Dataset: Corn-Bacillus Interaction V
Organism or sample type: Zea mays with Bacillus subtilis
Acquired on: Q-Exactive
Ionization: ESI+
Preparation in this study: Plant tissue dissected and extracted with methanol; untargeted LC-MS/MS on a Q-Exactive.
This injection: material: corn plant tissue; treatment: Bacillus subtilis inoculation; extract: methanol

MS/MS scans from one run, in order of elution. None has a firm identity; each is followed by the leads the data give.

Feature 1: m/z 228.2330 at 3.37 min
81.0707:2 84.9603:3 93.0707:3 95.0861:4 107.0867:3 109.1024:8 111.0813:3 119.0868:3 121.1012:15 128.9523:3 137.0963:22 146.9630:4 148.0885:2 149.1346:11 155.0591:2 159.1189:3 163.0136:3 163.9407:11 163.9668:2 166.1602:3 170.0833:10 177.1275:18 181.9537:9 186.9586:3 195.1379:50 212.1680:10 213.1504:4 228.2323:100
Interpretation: Best ion formula, uncertain: C14H30NO+. A better scan would help confirm this. Much of the strong signal is not assigned to this ion.

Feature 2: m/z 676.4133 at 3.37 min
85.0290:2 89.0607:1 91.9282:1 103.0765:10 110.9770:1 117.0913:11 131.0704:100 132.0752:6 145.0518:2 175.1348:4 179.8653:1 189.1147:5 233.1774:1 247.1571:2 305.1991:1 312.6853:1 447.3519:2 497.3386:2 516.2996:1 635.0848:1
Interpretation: Fragment formulas: 131.0704 C6H11O3+, 117.0913 C6H13O2+. Best ion formula, uncertain: C30H62NO15+. Confidence 0.63.

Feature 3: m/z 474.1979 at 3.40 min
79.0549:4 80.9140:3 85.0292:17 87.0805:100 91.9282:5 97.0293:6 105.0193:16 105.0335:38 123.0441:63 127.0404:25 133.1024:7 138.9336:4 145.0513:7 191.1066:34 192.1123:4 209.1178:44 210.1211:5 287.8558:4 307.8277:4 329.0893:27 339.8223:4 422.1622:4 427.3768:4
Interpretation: By mass alone: 123.0441 C7H7O2+, 87.0805 C5H11O+, 85.0292 C4H5O2+.
